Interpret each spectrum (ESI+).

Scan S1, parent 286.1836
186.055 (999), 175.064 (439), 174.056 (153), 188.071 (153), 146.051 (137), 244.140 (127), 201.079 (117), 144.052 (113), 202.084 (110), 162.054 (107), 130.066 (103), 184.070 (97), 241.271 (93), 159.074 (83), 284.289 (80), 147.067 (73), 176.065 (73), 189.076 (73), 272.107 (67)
Reads as calcium adduct ion (CaC17H28N+). Elutes at 6.2 min.

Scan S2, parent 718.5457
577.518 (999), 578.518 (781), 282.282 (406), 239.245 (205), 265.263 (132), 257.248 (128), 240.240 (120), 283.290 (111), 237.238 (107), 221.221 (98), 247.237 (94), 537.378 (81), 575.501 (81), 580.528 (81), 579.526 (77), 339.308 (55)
Best ion formula, uncertain: C39H77NO8P+. A better scan would help confirm this. Elutes at 6.4 min.
Peak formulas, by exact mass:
257.248 = C16H33O2+
282.282 = C18H36NO+
339.308 = C25H39+
577.518 = C37H69O4+
578.518 = C36H68NO4+

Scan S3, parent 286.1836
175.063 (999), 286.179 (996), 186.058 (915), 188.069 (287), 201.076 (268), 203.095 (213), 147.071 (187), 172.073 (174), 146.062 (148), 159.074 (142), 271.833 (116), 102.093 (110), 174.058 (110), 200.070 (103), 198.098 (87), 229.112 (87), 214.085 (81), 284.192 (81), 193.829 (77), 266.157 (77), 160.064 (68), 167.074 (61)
Reads as calcium adduct ion (CaC15H29NNa+). Elutes at 6.1 min.

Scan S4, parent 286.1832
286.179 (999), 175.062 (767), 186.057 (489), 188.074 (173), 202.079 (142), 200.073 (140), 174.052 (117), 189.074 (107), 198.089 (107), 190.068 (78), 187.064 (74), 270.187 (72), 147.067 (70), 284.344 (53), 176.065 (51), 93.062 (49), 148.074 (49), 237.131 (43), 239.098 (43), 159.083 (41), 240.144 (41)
Reads as calcium adduct ion (CaC15H29NNa+). Elutes at 5.7 min.

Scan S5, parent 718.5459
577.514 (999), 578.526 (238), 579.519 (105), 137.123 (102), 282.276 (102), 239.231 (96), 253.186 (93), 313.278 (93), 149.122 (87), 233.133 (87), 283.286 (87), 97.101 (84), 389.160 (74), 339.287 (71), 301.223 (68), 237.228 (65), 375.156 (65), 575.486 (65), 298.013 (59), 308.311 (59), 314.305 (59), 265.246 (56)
Best ion formula, uncertain: C39H77NO8P+. Elutes at 6.4 min.
Peak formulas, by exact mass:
97.101 = C7H13+
233.133 = C18H17+
314.305 = C19H40NO2+
339.287 = C21H39O3+
578.526 = C33H73NO4P+

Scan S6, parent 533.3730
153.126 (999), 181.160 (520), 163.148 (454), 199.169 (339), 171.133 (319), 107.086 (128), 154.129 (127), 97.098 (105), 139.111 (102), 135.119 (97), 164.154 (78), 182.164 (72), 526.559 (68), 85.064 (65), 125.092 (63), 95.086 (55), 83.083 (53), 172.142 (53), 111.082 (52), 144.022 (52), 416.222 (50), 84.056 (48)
[M+H]+ of C28H52O9; a weak lead is CCCCCCCCCC(CC(=O)OC(CCCCCCC)CC(=O)O)OC1OC(C)C(O)C(O)C1O or something close to it. Likely class: Fatty Acyls. Elutes at 5.8 min.
Possible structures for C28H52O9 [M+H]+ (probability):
CCCCCCCCCC(CC(=O)OC(CCCCCCC)CC(=O)O)OC1OC(C)C(O)C(O)C1O: 0.26
CCCCCCCCCC(CC(=O)O)OC(=O)CC(CCCCCCC)OC1OC(C)C(O)C(O)C1O: 0.18
none of these: 0.56
Peak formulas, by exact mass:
85.064 = C5H9O+
95.086 = C7H11+
107.086 = C8H11+
139.111 = C9H15O+
153.126 = C10H17O+
163.148 = C12H19+
181.160 = C12H21O+
199.169 = C12H23O2+

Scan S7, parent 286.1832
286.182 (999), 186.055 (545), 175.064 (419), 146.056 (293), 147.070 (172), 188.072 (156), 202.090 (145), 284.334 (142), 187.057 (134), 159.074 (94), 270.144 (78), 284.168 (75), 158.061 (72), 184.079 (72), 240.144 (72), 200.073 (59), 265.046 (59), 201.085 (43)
Best ion formula, uncertain: C18H24NO2+. A better scan would help confirm this. Elutes at 5.8 min.
Possible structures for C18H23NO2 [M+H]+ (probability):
1-hydroxy-2-(non-1-en-1-yl)quinolin-4-one, CCCCCCCC=Cc1cc(=O)c2ccccc2n1O: 0.09
CCCCCC=CCc1c(C)c(O)c2ccccc2[n+]1[O-]: 0.03
none of these: 0.88
Peak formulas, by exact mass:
158.061 = C10H8NO+
186.055 = C11H8NO2+
188.072 = C11H10NO2+
200.073 = C12H10NO2+
286.182 = C18H24NO2+ (precursor)

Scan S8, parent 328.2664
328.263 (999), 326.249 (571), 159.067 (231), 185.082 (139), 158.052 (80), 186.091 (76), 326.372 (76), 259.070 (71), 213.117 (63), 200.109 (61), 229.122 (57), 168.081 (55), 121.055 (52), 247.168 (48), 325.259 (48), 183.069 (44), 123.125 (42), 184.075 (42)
Best ion formula, uncertain: C22H34NO+. Elutes at 5.7 min.

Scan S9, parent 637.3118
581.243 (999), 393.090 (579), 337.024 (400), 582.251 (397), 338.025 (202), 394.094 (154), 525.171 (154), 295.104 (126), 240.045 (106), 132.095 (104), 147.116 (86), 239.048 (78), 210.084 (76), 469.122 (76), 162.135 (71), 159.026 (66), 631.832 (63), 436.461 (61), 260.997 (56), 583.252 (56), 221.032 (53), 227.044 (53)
Best ion formula, uncertain: C33H51O8P2+. Elutes at 6.3 min.
Possible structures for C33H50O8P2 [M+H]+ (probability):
CC(C)(C)c1ccc(OP2(=O)OCC3(CO2)COP(=O)(Oc2ccc(C(C)(C)C)cc2C(C)(C)C)OC3)c(C(C)(C)C)c1: 0.47
none of these: 0.53
Peak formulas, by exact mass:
147.116 = C11H15+
221.032 = C4H15O6P2+
393.090 = C15H23O8P2+
469.122 = C21H27O8P2+
581.243 = C29H43O8P2+

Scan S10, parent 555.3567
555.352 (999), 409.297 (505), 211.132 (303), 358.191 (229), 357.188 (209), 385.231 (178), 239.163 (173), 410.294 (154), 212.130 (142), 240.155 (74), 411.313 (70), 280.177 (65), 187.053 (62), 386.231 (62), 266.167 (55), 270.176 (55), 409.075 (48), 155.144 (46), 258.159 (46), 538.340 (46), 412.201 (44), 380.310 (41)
[M+Na]+ of C28H52O9; a weak lead is CCCCCCCCCC(CC(=O)O)OC(=O)CC(CCCCCCC)OC1OC(C)C(O)C(O)C1O or something close to it. Elutes at 5.7 min.
Possible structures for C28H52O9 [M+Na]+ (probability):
CCCCCCCCCC(CC(=O)O)OC(=O)CC(CCCCCCC)OC1OC(C)C(O)C(O)C1O: 0.40
CCCCCCCCCC(CC(=O)OC(CCCCCCC)CC(=O)O)OC1OC(C)C(O)C(O)C1O: 0.15
none of these: 0.45
Peak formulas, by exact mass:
155.144 = C10H19O+
555.352 = C28H52NaO9+ (precursor)

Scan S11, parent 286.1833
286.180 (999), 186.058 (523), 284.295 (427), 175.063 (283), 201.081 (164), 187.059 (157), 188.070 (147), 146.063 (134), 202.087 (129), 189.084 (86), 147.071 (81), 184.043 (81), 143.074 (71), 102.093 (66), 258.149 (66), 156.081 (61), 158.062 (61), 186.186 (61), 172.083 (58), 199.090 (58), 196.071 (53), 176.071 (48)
Best ion formula, uncertain: C18H24NO2+. A better scan would help confirm this. Elutes at 6.5 min.

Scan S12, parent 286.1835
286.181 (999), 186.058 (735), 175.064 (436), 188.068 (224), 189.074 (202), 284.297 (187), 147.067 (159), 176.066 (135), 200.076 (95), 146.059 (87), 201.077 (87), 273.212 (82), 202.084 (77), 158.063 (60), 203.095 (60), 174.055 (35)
Reads as calcium adduct ion (CaC15H29NNa+). Elutes at 6.6 min.

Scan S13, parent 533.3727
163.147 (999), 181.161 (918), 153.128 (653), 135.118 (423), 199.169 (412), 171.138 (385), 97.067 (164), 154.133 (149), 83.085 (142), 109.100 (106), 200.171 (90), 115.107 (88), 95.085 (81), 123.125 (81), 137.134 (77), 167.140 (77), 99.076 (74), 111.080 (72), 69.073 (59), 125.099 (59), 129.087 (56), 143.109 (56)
[M+H]+ of C28H52O9; a weak lead is CCCCCCCCCC(CC(=O)OC(CCCCCCC)CC(=O)O)OC1OC(C)C(O)C(O)C1O or something close to it. Likely class: Fatty Acyls. Elutes at 5.7 min.
Possible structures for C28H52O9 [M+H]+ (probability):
CCCCCCCCCC(CC(=O)OC(CCCCCCC)CC(=O)O)OC1OC(C)C(O)C(O)C1O: 0.26
CCCCCCCCCC(CC(=O)O)OC(=O)CC(CCCCCCC)OC1OC(C)C(O)C(O)C1O: 0.18
none of these: 0.56
Peak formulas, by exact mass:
83.085 = C6H11+
95.085 = C7H11+
109.100 = C8H13+
111.080 = C7H11O+
135.118 = C10H15+
137.134 = C10H17+
153.128 = C10H17O+
163.147 = C12H19+
171.138 = C10H19O2+
199.169 = C12H23O2+

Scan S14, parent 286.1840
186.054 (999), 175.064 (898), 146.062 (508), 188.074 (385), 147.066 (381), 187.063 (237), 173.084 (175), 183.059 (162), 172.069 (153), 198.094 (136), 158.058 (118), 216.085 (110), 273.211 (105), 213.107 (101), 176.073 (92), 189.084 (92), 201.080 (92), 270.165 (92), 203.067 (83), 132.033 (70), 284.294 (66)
Reads as calcium adduct ion (CaC17H28N+). Elutes at 6.3 min.

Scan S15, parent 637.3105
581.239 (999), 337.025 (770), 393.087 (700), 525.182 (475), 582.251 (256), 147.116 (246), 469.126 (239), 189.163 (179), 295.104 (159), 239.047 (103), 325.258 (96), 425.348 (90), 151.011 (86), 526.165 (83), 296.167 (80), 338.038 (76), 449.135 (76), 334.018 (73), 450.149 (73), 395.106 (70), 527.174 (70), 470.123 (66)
Best ion formula, uncertain: C33H51O8P2+. Elutes at 6.1 min.
Possible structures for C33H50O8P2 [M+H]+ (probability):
CC(C)(C)c1ccc(OP2(=O)OCC3(CO2)COP(=O)(Oc2ccc(C(C)(C)C)cc2C(C)(C)C)OC3)c(C(C)(C)C)c1: 0.47
none of these: 0.53
Peak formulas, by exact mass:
147.116 = C11H15+
189.163 = C14H21+
393.087 = C15H23O8P2+
395.106 = C15H25O8P2+
525.182 = C25H35O8P2+
581.239 = C29H43O8P2+

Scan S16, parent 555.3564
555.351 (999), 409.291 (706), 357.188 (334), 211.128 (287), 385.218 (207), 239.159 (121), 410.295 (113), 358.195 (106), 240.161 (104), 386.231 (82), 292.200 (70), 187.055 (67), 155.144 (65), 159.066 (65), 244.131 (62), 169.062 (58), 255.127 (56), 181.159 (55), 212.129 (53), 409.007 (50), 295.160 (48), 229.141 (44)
[M+Na]+ of C28H52O9; a weak lead is CCCCCCCCCC(CC(=O)O)OC(=O)CC(CCCCCCC)OC1OC(C)C(O)C(O)C1O or something close to it. Elutes at 5.8 min.
Possible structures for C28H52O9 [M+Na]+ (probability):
CCCCCCCCCC(CC(=O)O)OC(=O)CC(CCCCCCC)OC1OC(C)C(O)C(O)C1O: 0.40
CCCCCCCCCC(CC(=O)OC(CCCCCCC)CC(=O)O)OC1OC(C)C(O)C(O)C1O: 0.15
none of these: 0.45
Peak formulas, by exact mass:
155.144 = C10H19O+
159.066 = C7H11O4+
181.159 = C12H21O+
211.128 = C10H20NaO3+
239.159 = C12H24NaO3+
409.291 = C22H42NaO5+
555.351 = C28H52NaO9+ (precursor)

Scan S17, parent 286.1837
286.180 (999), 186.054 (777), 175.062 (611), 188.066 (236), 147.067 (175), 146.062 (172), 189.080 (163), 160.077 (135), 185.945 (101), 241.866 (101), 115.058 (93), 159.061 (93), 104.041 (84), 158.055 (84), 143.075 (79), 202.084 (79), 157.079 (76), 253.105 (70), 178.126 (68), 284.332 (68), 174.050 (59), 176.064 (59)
Ion C18H24NO2+, likely [M+H]+ of C18H23NO2; structure open. A better scan would help confirm this. Elutes at 5.9 min.
Possible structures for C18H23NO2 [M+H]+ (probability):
1-hydroxy-2-(non-1-en-1-yl)quinolin-4-one, CCCCCCCC=Cc1cc(=O)c2ccccc2n1O: 0.27
CCCCCCCC=Cc1[nH]c2ccccc2c(=O)c1O (in silico): 0.05
none of these: 0.68
Peak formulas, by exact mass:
160.077 = C10H10NO+
186.054 = C11H8NO2+
202.084 = C12H12NO2+
286.180 = C18H24NO2+ (precursor)

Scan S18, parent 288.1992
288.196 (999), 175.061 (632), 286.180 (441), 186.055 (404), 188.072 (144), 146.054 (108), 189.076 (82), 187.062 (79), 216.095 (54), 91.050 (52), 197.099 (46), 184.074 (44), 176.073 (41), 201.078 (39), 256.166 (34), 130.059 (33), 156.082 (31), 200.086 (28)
Ion formula C18H26NO2+; adduct and structure open. Elutes at 5.8 min.

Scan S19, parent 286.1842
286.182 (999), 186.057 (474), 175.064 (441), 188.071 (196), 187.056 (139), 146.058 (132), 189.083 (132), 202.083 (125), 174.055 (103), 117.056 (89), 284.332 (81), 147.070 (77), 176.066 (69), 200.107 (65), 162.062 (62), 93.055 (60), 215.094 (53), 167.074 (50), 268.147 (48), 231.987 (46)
Reads as calcium adduct ion (CaC15H29NNa+). Elutes at 5.8 min.

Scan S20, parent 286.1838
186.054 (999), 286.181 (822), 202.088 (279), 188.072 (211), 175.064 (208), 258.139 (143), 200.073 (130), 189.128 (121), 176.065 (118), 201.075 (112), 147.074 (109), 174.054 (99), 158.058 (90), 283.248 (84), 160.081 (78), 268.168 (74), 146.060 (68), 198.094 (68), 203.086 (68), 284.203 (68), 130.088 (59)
Reads as calcium adduct ion (CaC17H28N+). Elutes at 6.0 min.

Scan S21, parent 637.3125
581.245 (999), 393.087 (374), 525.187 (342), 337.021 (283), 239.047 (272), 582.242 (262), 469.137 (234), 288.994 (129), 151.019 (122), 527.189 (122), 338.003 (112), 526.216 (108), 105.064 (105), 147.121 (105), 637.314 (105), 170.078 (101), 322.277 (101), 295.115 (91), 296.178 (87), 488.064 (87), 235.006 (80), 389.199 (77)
Best ion formula, uncertain: C33H51O8P2+. A better scan would help confirm this. Elutes at 6.1 min.
Possible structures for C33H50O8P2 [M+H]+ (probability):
CC(C)(C)c1ccc(OP2(=O)OCC3(CO2)COP(=O)(Oc2ccc(C(C)(C)C)cc2C(C)(C)C)OC3)c(C(C)(C)C)c1: 0.26
none of these: 0.74
Peak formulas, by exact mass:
393.087 = C15H23O8P2+
581.245 = C29H43O8P2+

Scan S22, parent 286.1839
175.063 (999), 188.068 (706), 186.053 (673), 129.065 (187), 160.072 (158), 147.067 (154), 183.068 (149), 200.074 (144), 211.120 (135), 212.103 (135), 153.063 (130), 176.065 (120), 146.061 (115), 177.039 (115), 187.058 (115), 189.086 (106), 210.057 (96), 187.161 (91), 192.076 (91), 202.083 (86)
Best ion formula, uncertain: C18H24NO2+. A better scan would help confirm this. Elutes at 6.1 min.
Possible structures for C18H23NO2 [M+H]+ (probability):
1-hydroxy-2-(non-1-en-1-yl)quinolin-4-one, CCCCCCCC=Cc1cc(=O)c2ccccc2n1O: 0.20
CCCCCCCC=Cc1[nH]c2ccccc2c(=O)c1O (in silico): 0.04
none of these: 0.76
Peak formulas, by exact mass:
146.061 = C9H8NO+
186.053 = C11H8NO2+

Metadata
Sample origin: Pseudomonas aeruginosa
Mass spectrometer: microTOF LC
Sample: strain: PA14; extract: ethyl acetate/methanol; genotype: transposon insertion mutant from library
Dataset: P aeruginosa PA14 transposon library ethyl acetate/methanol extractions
